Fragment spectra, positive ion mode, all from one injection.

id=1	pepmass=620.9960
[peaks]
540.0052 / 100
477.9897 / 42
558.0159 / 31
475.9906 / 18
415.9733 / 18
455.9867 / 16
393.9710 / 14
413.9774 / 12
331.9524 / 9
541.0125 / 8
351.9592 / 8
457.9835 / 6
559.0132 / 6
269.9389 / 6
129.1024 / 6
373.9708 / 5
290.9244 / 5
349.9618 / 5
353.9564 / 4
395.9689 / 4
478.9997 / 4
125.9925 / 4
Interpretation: Reads as inorganic or metal-containing ion. Confidence 0.80. Retention 3.1 min.

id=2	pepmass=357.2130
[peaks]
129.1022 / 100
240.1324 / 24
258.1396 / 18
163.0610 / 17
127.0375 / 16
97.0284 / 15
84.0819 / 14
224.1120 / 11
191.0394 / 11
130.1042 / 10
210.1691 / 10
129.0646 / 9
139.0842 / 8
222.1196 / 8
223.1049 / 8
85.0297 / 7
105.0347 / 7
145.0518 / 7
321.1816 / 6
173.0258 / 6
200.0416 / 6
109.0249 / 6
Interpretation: Ion formula probably C16H29N4O5+. Confidence 0.54. Retention 0.7 min.
Fragment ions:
  97.0284 = C5H5O2+
  127.0375 = C4H5N3O2+•
  129.1022 = C6H13N2O+

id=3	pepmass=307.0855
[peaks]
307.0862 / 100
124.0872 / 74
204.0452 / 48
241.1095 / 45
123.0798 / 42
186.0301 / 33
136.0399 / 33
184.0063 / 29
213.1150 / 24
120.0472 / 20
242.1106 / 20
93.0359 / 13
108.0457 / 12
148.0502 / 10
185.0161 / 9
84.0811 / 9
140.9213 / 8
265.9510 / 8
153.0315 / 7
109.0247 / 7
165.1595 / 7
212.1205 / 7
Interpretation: Tentatively Cc1cc(C)nc(NS(=O)(=O)c2ccc(NC=O)cc2)n1 (C13H14N4O3S, [M+H]+). Likely class: Benzene and substituted derivatives. Confidence 0.69. Retention 2.6 min.
Fragment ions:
  84.0811 = C5H10N+
  120.0472 = C4H10NOS+ (C9H5N3O2 lost)
  123.0798 = C8H11O+ (C5H4N4O2S lost)
  124.0872 = C6H10N3+ (C7H5NO3S lost)
  136.0399 = C7H6NO2+ (C6H9N3OS lost)
  148.0502 = C7H6N3O+ (C6H9NO2S lost)
  184.0063 = C7H6NO3S+ (C6H9N3 lost)
  241.1095 = C13H13N4O+ (H2O2S lost)
  307.0862 = C13H15N4O3S+ (precursor)
Structure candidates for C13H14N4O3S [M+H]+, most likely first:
  Cc1cc(C)nc(NS(=O)(=O)c2ccc(NC=O)cc2)n1, p=0.69
  none of these, p=0.31

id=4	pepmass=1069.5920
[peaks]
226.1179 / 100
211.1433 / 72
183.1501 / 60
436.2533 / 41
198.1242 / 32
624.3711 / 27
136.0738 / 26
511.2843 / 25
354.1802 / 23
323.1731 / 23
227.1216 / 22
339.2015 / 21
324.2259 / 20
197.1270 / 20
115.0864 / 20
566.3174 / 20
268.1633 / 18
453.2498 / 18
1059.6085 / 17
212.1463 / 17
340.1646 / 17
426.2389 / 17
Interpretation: Small ions: 115.0864 C5H11N2O+. Retention 5.4 min.

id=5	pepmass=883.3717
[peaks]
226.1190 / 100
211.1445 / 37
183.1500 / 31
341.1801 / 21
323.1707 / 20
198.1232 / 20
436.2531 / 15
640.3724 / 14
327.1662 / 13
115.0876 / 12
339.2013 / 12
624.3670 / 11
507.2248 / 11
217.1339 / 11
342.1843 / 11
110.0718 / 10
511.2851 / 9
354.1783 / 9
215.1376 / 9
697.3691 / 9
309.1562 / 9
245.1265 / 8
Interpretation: No annotation. Retention 5.1 min.

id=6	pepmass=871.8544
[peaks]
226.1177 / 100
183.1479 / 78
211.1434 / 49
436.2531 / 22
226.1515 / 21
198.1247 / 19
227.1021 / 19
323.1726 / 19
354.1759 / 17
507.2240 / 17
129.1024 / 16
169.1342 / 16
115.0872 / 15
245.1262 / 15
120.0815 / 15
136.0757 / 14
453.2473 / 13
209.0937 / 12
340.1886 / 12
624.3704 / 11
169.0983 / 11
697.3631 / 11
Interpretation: Small ions: 169.1342 C9H17N2O+, 136.0757 C8H10NO+, 129.1024 C6H13N2O+, 120.0815 C8H10N+, 115.0872 C5H11N2O+. Retention 5.1 min.

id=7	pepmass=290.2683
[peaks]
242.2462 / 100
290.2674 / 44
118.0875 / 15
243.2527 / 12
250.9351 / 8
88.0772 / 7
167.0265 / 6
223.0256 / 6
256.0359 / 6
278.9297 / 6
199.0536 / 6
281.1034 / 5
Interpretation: Ion formula probably C16H36NO3+. This scan alone may not settle the call. Retention 5.4 min.

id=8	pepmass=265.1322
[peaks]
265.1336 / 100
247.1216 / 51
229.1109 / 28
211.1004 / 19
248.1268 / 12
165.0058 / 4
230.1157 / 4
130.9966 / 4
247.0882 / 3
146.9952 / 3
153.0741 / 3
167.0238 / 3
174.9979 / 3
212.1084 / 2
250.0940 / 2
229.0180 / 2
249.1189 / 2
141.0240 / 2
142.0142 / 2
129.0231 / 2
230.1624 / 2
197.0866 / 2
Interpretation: Ion formula probably C17H17N2O+. This scan alone may not settle the call. Retention 6.1 min.

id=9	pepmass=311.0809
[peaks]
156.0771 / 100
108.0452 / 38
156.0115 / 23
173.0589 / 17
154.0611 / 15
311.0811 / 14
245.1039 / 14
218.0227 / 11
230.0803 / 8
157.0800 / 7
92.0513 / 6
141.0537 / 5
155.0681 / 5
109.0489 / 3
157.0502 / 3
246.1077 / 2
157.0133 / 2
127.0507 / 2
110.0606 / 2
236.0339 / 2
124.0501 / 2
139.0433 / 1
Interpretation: [M+H]+ of C12H14N4O4S, probably Sulfadimethoxine, COc1cc(NS(=O)(=O)c2ccc(N)cc2)nc(OC)n1. Likely class: Benzene and substituted derivatives. Confidence 0.78. Retention 3.9 min.
Fragment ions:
  108.0452 = C6H6NO+
  154.0611 = C6H8N3O2+ (piece *Nc1cc(OC)nc(OC)n1)
  156.0115 = C6H6NO2S+ (piece *S(=O)(=O)c1ccc(N)cc1)
  156.0771 = C6H10N3O2+ (piece *Nc1cc(OC)nc(OC)n1)
  218.0227 = C6H8N3O4S+ (piece *S(=O)(=O)Nc1cc(OC)nc(OC)n1)
  245.1039 = C12H13N4O2+ (H2O2S lost)
  311.0811 = C12H15N4O4S+ (precursor)
Structure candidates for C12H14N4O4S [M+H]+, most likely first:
  Sulfadimethoxine, COc1cc(NS(=O)(=O)c2ccc(N)cc2)nc(OC)n1, p=0.78
  sulphamoprine, COc1cc(OC)nc(NS(=O)(=O)c2ccc(N)cc2)n1, p=0.09
  Sulfadoxine, COc1ncnc(NS(=O)(=O)c2ccc(N)cc2)c1OC, p=0.05
  none of these, p=0.08

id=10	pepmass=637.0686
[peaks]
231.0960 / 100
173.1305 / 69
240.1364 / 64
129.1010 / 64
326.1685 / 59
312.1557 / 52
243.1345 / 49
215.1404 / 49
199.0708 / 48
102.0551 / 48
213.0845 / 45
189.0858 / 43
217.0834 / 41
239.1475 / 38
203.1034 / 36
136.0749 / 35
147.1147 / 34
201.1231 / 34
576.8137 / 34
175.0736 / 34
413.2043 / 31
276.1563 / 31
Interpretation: Small ions: 102.0551 C4H8NO2+. Retention 3.2 min.

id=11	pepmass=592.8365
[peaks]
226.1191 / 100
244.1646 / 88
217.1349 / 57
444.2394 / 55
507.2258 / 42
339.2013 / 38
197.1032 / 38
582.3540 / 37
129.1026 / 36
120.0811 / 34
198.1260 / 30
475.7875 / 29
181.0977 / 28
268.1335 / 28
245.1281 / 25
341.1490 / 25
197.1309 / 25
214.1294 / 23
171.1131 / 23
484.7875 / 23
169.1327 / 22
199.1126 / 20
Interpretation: Small ions: 129.1026 C6H13N2O+, 120.0811 C8H10N+. Retention 4.0 min.

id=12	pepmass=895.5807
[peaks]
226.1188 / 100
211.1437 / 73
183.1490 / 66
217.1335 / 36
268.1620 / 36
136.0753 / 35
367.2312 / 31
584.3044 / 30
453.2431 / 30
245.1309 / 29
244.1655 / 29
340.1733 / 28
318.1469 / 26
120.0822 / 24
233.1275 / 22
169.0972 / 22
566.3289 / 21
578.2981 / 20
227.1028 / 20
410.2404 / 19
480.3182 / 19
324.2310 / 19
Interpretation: Not annotated. Retention 4.9 min.

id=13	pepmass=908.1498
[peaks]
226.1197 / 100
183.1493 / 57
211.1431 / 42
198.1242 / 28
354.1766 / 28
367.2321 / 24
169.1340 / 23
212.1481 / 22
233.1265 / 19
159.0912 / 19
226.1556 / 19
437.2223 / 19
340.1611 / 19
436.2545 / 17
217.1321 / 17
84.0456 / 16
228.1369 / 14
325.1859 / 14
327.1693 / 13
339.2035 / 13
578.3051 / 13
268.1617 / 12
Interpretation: Small ions: 169.1340 C9H17N2O+, 159.0912 C10H11N2+. Retention 5.2 min.

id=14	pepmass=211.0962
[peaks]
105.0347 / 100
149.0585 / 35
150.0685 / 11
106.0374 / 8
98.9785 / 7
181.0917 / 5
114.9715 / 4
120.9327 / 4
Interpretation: Ion formula C11H15O4+; adduct and structure open. This scan alone may not settle the call. Retention 3.7 min.

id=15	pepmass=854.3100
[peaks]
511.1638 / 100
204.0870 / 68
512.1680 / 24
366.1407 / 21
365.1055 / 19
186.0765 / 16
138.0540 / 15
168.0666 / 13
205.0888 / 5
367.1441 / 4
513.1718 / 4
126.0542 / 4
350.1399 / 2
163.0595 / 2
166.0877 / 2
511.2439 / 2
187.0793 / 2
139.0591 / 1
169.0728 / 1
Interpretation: Likely Glycan LNFP I, CC(=O)NC1C(OC2C(O)C(CO)OC(OC3C(CO)OC(O)C(O)C3O)C2O)OC(CO)C(O)C1OC1OC(CO)C(O)C(O)C1OC1OC(C)C(O)C(O)C1O or a close isomer (C32H55NO25, [M+H]+). Likely class: Organooxygen compounds. This scan alone may not settle the call. Confidence 0.87. Retention 0.6 min.
Fragment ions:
  138.0540 = C7H8NO2+
  186.0765 = C8H12NO4+
  204.0870 = C8H14NO5+
  365.1055 = C24H15NO3+•
  366.1407 = C14H24NO10+
  511.1638 = C20H31O15+
Structure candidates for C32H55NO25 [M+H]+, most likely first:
  CC(=O)NC1C(OC2C(CO)OC(OC3C(CO)OC(O)C(O)C3O)C(O)C2O)OC(CO)C(OC2OC(CO)C(O)C(O)C2O)C1OC1OC(C)C(O)C(O)C1O, p=0.04
  Glycan LNFP III, CC(=O)NC1C(OC2C(O)C(CO)OC(OC3C(CO)OC(O)C(O)C3O)C2O)OC(CO)C(OC2OC(CO)C(O)C(O)C2O)C1OC1OC(C)C(O)C(O)C1O, p=0.04
  Glycan LNFP I, CC(=O)NC1C(OC2C(O)C(CO)OC(OC3C(CO)OC(O)C(O)C3O)C2O)OC(CO)C(O)C1OC1OC(CO)C(O)C(O)C1OC1OC(C)C(O)C(O)C1O, p=0.04
  Lacto-N-fucopentaose-2, CC(=O)NC1C(OC2C(O)C(CO)OC(OC(C(O)CO)C(O)C(O)C=O)C2O)OC(CO)C(OC2OC(C)C(O)C(O)C2O)C1OC1OC(CO)C(O)C(O)C1O, p=0.04
  CC(=O)NC1C(OC2C(O)C(CO)OC(OC3C(CO)OC(O)C(O)C3O)C2O)OC(CO)C(OC2OC(C)C(O)C(O)C2O)C1OC1OC(CO)C(O)C(O)C1O, p=0.03
  none of these, p=0.81

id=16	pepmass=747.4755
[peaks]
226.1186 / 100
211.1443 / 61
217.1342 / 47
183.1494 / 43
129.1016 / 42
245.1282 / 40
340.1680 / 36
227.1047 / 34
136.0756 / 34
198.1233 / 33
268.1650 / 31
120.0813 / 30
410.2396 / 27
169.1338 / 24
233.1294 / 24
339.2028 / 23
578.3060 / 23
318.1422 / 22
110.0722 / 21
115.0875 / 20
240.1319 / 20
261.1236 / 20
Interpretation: Small ions: 169.1338 C9H17N2O+, 120.0813 C8H10N+. Retention 4.7 min.

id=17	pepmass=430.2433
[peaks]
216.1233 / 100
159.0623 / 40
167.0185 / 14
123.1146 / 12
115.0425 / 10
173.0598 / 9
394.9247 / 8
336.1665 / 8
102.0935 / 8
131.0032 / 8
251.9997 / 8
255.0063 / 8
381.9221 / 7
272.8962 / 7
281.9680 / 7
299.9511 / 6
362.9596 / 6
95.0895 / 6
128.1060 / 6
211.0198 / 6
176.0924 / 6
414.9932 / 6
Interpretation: Ion formula probably C21H36NO8+. Confidence 0.84. Retention 3.4 min.
Fragment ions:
  115.0425 = C8H5N+•
  167.0185 = C4H7O7+
  173.0598 = C11H9O2+
  176.0924 = C7H14NO4+
  216.1233 = C10H18NO4+
  336.1665 = C14H26NO8+ (C7H10 lost)

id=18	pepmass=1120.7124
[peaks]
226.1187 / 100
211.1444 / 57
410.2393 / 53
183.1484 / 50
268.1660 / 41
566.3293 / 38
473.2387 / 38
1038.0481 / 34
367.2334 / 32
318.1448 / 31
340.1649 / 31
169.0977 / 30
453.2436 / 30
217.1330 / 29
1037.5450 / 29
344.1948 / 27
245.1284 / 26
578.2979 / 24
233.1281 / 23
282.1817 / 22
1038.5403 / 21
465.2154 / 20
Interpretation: Unassigned. Retention 4.6 min.

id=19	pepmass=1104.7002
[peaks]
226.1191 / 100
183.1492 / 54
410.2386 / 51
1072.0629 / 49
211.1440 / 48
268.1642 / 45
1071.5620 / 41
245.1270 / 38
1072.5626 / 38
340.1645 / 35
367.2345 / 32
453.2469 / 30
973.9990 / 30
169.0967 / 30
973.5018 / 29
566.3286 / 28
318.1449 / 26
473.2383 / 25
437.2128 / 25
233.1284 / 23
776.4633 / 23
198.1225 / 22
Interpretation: Unknown. Retention 4.8 min.

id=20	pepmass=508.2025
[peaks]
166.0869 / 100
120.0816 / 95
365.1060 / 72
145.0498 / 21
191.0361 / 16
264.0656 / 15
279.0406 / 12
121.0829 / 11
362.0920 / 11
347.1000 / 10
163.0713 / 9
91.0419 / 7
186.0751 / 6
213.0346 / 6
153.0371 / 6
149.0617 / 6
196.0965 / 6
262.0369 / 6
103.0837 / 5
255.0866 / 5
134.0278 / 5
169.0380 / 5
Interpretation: Small ions: 166.0869 C9H12NO2+, 120.0816 C8H10N+. Retention 0.5 min.

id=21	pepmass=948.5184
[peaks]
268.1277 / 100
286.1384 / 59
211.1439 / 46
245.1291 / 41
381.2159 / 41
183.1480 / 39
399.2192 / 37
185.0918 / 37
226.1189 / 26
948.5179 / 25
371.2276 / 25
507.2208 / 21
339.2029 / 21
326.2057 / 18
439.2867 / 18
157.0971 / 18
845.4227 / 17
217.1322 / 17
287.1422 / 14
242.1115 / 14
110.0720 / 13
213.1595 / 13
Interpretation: Small ions: 157.0971 C7H13N2O2+. Retention 4.8 min.

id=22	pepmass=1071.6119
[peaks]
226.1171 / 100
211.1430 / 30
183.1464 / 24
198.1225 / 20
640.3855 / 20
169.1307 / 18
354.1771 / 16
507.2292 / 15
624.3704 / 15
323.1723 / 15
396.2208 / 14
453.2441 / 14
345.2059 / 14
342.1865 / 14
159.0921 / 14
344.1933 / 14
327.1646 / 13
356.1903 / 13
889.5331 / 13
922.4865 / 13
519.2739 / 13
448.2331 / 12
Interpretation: Small ions: 159.0921 C10H11N2+. Retention 5.6 min.

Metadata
Organism: Homo sapiens
MS platform: maXis
Clinical group: healthy
Material: breast milk
Extract: methanol-water (4:1)
Method: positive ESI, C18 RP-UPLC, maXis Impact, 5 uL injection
Keywords: breast milk, GNPS, SEED CMI
